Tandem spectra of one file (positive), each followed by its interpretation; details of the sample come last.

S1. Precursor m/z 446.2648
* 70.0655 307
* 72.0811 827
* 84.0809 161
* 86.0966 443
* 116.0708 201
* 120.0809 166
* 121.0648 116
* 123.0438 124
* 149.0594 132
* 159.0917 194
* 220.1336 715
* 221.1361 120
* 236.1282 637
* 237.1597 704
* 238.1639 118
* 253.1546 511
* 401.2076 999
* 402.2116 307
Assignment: Neutral losses: C2H7N to 401.2076. Small ions: 159.0917 C10H11N2+, 120.0809 C8H10N+, 116.0708 C5H10NO2+, 86.0966 C5H12N+, 84.0809 C5H10N+, 72.0811 C4H10N+, 70.0655 C4H8N+. Candidate ion formulas, none certain: C24H36N3O5+ 0.16. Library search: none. Observed at 2.6 min.

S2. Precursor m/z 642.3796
* 70.0654 999 [C4H8N+]
* 72.0811 473 [C4H10N+]
* 84.0448 84 [C4H6NO+]
* 84.0808 595 [C5H10N+]
* 86.0966 944 [C5H12N+]
* 95.0491 70 [C6H7O+]
* 102.0552 73 [C4H8NO2+]
* 110.0714 245 [C5H8N3+]
* 116.0706 358 [C5H10NO2+]
* 120.0805 135 [C8H10N+]
* 129.1025 281 [C6H13N2O+]
* 130.0860 262 [C6H12NO2+]
* 132.0653 74 [C5H10NO3+]
* 137.0602 65 [C8H9O2+]
* 181.0487 89 [C9H9O4+]
* 213.1240 127 [C10H17N2O3+]
* 319.9775 72
* 642.3779 670 [C29H52N7O9+ (precursor)]
Assignment: Tentative composition C29H52N7O9+. This scan alone may not settle the call. Observed at 2.6 min.

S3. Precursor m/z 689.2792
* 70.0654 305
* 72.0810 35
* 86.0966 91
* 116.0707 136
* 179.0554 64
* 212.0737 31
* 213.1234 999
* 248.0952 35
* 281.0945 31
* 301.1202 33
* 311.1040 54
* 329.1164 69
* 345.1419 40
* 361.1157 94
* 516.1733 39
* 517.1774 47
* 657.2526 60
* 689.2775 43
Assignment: Small ions: 116.0707 C5H10NO2+, 86.0966 C5H12N+, 70.0654 C4H8N+. Candidate ion formulas, none certain: C27H49N2O16S+ 0.13. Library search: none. Observed at 2.7 min.

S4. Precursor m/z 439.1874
* 70.0654 456 [C4H8N+]
* 72.0811 948 [C4H10N+]
* 84.0810 357 [C5H10N+]
* 86.0966 516 [C5H12N+]
* 110.0716 283
* 116.0707 426 [C5H10NO2+]
* 120.0810 261 [C8H10N+]
* 137.0598 415 [C8H9O2+]
* 201.0542 680 [C12H9O3+]
* 242.1752 623
* 256.0609 364 [C14H10NO4+]
* 291.0656 185 [C18H11O4+]
* 298.1066 185 [C17H16NO4+]
* 323.0915 686 [C19H15O5+]
* 324.0952 154
* 422.1587 824 [C24H24NO6+]
* 423.1628 222
* 439.1870 999 [C24H27N2O6+ (precursor)]
Assignment: Ion C24H27N2O6+, likely [M+H]+ of C24H26N2O6; structure open. This scan alone may not settle the call. Observed at 2.6 min.

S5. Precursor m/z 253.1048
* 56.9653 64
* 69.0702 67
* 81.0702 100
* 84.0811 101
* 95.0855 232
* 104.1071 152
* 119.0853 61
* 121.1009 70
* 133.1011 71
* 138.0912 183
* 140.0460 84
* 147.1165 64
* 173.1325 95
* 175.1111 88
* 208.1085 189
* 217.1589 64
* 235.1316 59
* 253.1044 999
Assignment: Small ions: 104.1071 C5H14NO+, 95.0855 C7H11+, 84.0811 C5H10N+, 81.0702 C6H9+, 69.0702 C5H9+. No confident formula. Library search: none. Observed at 2.6 min.

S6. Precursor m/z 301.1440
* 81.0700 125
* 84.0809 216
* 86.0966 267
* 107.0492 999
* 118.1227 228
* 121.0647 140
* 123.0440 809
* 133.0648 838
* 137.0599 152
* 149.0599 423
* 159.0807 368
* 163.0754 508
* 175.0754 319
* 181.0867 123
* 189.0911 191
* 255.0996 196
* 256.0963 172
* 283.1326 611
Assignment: Neutral losses: H2O to 283.1326. Small ions: 118.1227 C6H16NO+, 86.0966 C5H12N+, 84.0809 C5H10N+, 81.0700 C6H9+. No confident formula. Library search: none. Observed at 2.6 min.

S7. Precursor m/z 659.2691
* 70.0655 268 [C4H8N+]
* 72.0811 154 [C4H10N+]
* 84.0810 124 [C5H10N+]
* 86.0966 284 [C5H12N+]
* 116.0705 117 [C5H10NO2+]
* 162.0529 90 [C7H9NNaO2+]
* 163.0606 803
* 188.0685 99 [C9H11NNaO2+]
* 291.1465 136
* 329.1476 394
* 330.1490 90
* 334.1278 101
* 335.1362 970
* 336.1413 239
* 474.2011 294
* 475.2064 169
* 615.2795 999 [C32H40N4NaO7+]
* 616.2828 371
Assignment: Tentative composition C33H40N4NaO9+. Class: Tetrapyrroles and derivatives. Observed at 2.6 min.

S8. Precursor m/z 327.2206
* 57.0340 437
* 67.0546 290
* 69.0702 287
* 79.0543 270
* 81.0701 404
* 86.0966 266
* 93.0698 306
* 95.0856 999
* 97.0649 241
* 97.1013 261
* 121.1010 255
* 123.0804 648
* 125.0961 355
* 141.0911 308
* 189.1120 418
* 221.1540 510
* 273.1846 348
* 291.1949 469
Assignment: Small ions: 97.1013 C7H13+, 95.0856 C7H11+, 93.0698 C7H9+, 86.0966 C5H12N+, 81.0701 C6H9+, 79.0543 C6H7+, 69.0702 C5H9+, 67.0546 C5H7+, 57.0340 C3H5O+. No confident formula. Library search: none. Observed at 2.6 min.

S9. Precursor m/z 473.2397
* 60.0562 66
* 70.0655 587 [C4H8N+]
* 72.0811 914 [C4H10N+]
* 84.0446 151 [C4H6NO+]
* 84.0810 412 [C5H10N+]
* 86.0965 999 [C5H12N+]
* 97.0760 89 [C5H9N2+]
* 110.0712 119 [C5H8N3+]
* 114.1027 699 [C5H12N3+]
* 116.0705 418 [C5H10NO2+]
* 120.0808 368 [C8H10N+]
* 129.1023 172 [C6H13N2O+]
* 130.0860 125 [C6H12NO2+]
* 131.1292 277 [C5H15N4+]
* 255.1017 183 [C16H15O3+]
* 297.1118 324 [C18H17O4+]
* 315.1210 125
* 473.2397 933 [C24H33N4O6+ (precursor)]
Assignment: Ion C24H33N4O6+, likely [M+H]+ of C24H32N4O6; structure open. This scan alone may not settle the call. Observed at 2.6 min.

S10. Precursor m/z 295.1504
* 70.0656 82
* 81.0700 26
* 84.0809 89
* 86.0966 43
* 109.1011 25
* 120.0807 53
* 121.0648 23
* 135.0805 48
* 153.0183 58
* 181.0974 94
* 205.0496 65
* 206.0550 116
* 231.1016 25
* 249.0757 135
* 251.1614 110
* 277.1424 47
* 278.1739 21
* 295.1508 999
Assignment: Neutral losses: CO2 to 251.1614. Small ions: 109.1011 C8H13+, 86.0966 C5H12N+, 84.0809 C5H10N+, 81.0700 C6H9+, 70.0656 C4H8N+. No confident formula. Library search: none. Observed at 2.6 min.

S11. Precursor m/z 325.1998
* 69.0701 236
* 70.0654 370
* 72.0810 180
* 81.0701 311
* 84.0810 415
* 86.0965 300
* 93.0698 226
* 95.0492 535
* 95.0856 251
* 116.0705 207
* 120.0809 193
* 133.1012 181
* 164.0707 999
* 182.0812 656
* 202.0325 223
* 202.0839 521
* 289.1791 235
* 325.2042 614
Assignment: Neutral losses: 2 H2O to 289.1791. Small ions: 133.1012 C10H13+, 120.0809 C8H10N+, 116.0705 C5H10NO2+, 95.0856 C7H11+, 93.0698 C7H9+, 86.0965 C5H12N+, 84.0810 C5H10N+, 81.0701 C6H9+, 72.0810 C4H10N+, 70.0654 C4H8N+, 69.0701 C5H9+. No confident formula. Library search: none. Observed at 2.6 min.

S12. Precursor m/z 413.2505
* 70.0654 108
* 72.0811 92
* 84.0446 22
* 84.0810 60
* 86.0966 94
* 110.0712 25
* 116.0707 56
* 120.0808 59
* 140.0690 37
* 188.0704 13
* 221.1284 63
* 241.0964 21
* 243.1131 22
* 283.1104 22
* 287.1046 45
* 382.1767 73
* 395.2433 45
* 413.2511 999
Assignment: Small ions: 120.0808 C8H10N+, 116.0707 C5H10NO2+, 86.0966 C5H12N+, 84.0810 C5H10N+, 84.0446 C4H6NO+, 72.0811 C4H10N+, 70.0654 C4H8N+. No confident formula. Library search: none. Observed at 2.6 min.

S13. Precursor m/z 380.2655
* 57.0340 79 [C3H5O+]
* 81.0700 118 [C6H9+]
* 86.0965 76
* 93.0698 78 [C7H9+]
* 95.0856 139 [C7H11+]
* 97.0649 101 [C6H9O+]
* 105.0699 124 [C8H9+]
* 107.0856 97 [C8H11+]
* 109.1013 113 [C8H13+]
* 119.0855 96 [C9H11+]
* 123.0806 79 [C8H11O+]
* 147.1169 340 [C11H15+]
* 155.1066 161 [C9H15O2+]
* 193.1223 999 [C12H17O2+]
* 273.1838 82
* 291.1952 230 [C18H27O3+]
* 309.2060 89 [C18H29O4+]
* 363.2169 502
Assignment: Tentative composition C18H38NO7+. This scan alone may not settle the call. Observed at 2.6 min.

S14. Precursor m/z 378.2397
* 72.0811 766 [C4H10N+]
* 81.0701 92 [C6H9+]
* 85.0649 132 [C5H9O+]
* 86.0966 999 [C5H12N+]
* 95.0857 94 [C7H11+]
* 99.0806 55 [C6H11O+]
* 107.0856 64 [C8H11+]
* 109.1014 66 [C8H13+]
* 111.0806 69 [C7H11O+]
* 120.0808 131 [C8H10N+]
* 121.1013 55
* 137.0233 71 [C7H5O3+]
* 149.0599 66 [C9H9O2+]
* 166.0864 120 [C9H12NO2+]
* 185.1650 917 [C10H21N2O+]
* 186.1685 90
* 213.1599 343 [C11H21N2O2+]
* 279.1693 79 [C15H23N2O3+]
Assignment: [M+H]+ of C20H31N3O4; a weak lead is Val-Phe-Ile, CCC(C)C(NC(=O)C(Cc1ccccc1)NC(=O)C(N)C(C)C)C(=O)O or something close to it. Observed at 2.6 min.

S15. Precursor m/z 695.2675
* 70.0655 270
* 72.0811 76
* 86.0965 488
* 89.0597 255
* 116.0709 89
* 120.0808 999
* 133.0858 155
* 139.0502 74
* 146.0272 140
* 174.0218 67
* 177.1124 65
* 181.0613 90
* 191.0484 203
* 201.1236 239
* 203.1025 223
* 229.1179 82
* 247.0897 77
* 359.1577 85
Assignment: Small ions: 120.0808 C8H10N+, 116.0709 C5H10NO2+, 89.0597 C4H9O2+, 86.0965 C5H12N+, 72.0811 C4H10N+, 70.0655 C4H8N+. No confident formula. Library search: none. Observed at 2.7 min.

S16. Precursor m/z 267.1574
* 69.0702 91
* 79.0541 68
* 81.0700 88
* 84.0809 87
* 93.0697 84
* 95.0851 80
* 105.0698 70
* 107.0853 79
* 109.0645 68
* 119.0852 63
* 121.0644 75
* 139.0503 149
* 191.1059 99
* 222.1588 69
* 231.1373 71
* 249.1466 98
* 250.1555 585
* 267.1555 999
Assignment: Neutral losses: H2O to 249.1466, 2 H2O to 231.1373. Small ions: 119.0852 C9H11+, 107.0853 C8H11+, 105.0698 C8H9+, 95.0851 C7H11+, 93.0697 C7H9+, 84.0809 C5H10N+, 81.0700 C6H9+, 79.0541 C6H7+, 69.0702 C5H9+. No confident formula. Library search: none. Observed at 2.6 min.

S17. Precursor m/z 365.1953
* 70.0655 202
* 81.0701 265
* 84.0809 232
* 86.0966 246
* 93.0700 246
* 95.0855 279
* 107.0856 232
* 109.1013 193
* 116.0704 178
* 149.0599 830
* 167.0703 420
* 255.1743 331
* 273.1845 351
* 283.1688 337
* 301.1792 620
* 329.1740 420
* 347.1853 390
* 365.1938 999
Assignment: Neutral losses: H2O to 347.1853, 2 H2O to 329.1740, CH2O2 + H2O to 301.1792. Small ions: 116.0704 C5H10NO2+, 109.1013 C8H13+, 107.0856 C8H11+, 95.0855 C7H11+, 93.0700 C7H9+, 86.0966 C5H12N+, 84.0809 C5H10N+, 81.0701 C6H9+, 70.0655 C4H8N+. No confident formula. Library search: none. Observed at 2.6 min.

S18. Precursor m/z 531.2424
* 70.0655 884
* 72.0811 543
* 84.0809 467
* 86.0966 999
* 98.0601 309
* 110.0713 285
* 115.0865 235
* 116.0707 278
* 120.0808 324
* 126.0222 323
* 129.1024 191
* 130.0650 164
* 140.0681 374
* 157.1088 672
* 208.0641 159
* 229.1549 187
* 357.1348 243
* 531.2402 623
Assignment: Small ions: 130.0650 C9H8N+, 120.0808 C8H10N+, 116.0707 C5H10NO2+, 115.0865 C5H11N2O+, 86.0966 C5H12N+, 84.0809 C5H10N+, 72.0811 C4H10N+, 70.0655 C4H8N+. No confident formula. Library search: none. Observed at 2.6 min.

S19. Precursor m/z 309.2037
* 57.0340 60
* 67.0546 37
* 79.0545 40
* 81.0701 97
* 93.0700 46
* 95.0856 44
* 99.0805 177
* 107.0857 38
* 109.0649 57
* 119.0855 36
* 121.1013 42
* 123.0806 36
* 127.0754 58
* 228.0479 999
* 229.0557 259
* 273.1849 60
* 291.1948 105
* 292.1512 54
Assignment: Tentative composition C18H29O4+. Some main peaks are unassigned, so the spectrum may be mixed. Observed at 2.6 min.

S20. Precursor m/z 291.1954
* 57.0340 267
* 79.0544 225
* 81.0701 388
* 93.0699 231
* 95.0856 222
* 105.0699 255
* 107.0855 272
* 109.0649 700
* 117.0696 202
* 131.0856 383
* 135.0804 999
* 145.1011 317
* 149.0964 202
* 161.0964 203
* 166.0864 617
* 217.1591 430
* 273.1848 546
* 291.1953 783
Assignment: Neutral losses: H2O to 273.1848. Small ions: 145.1011 C11H13+, 131.0856 C10H11+, 117.0696 C9H9+, 107.0855 C8H11+, 105.0699 C8H9+, 95.0856 C7H11+, 93.0699 C7H9+, 81.0701 C6H9+, 79.0544 C6H7+, 57.0340 C3H5O+. No confident formula. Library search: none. Observed at 2.6 min.

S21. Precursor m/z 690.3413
* 70.0655 311 [C4H8N+]
* 72.0810 23
* 86.0966 58 [C5H12N+]
* 116.0707 141 [C5H10NO2+]
* 182.0634 22
* 212.0742 34
* 213.1235 999 [C10H17N2O3+]
* 214.1268 107
* 230.0843 27
* 248.0949 35
* 253.1009 23
* 281.0951 31
* 283.1101 25
* 301.1213 46
* 311.1055 50
* 329.1163 66
* 394.1804 25
* 424.1908 33
Assignment: Ion C30H52N5O11S+, likely [M+H]+ of C30H51N5O11S; structure open. Observed at 2.6 min.
Structure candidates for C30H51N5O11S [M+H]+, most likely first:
CSCCC(NCC(=O)C(O)C(O)C(O)CO)C(=O)NC(C)C(=O)NC(CC(C)C)C(=O)N1CCCC1C(=O)N1CCCC1C(=O)O (in silico): 0.20
not listed: 0.80

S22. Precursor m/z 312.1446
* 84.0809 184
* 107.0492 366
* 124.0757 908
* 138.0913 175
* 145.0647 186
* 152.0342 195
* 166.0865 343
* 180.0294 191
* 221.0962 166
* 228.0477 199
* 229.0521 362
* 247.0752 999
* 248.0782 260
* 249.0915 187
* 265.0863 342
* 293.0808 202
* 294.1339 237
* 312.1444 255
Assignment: Likely metal adduct ion. Observed at 2.7 min.

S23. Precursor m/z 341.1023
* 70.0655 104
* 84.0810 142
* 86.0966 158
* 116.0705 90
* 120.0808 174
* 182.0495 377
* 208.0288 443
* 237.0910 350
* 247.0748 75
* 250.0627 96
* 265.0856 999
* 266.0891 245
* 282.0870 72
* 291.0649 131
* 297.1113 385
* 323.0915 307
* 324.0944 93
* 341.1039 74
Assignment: Neutral losses: H2O to 323.0915, CO2 to 297.1113. Small ions: 120.0808 C8H10N+, 116.0705 C5H10NO2+, 86.0966 C5H12N+, 84.0810 C5H10N+, 70.0655 C4H8N+. No confident formula. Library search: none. Observed at 2.6 min.

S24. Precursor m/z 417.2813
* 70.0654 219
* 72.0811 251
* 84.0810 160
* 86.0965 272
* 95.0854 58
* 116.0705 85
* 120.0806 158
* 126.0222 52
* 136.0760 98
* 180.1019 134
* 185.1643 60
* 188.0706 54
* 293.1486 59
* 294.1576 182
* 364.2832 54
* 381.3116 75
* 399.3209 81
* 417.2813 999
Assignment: Small ions: 120.0806 C8H10N+, 116.0705 C5H10NO2+, 95.0854 C7H11+, 86.0965 C5H12N+, 84.0810 C5H10N+, 72.0811 C4H10N+, 70.0654 C4H8N+. No confident formula. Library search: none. Observed at 2.7 min.

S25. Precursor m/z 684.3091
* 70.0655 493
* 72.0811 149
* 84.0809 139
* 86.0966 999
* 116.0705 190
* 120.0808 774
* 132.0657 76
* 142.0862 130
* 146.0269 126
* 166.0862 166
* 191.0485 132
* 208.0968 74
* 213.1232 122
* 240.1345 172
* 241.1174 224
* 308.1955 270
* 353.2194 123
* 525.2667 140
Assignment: Small ions: 132.0657 C5H10NO3+, 120.0808 C8H10N+, 116.0705 C5H10NO2+, 86.0966 C5H12N+, 84.0809 C5H10N+, 72.0811 C4H10N+, 70.0655 C4H8N+. No confident formula. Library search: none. Observed at 2.6 min.

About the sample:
Source: Mus musculus
Acquired on: Q Exactive
Study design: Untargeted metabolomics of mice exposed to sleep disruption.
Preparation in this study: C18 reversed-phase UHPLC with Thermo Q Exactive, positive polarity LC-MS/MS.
Strain: C57BL/6N
Treatment: sleep disruption (group not specified)
Method: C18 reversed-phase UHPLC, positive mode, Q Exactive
Dataset: ONR MouseStudy
MassIVE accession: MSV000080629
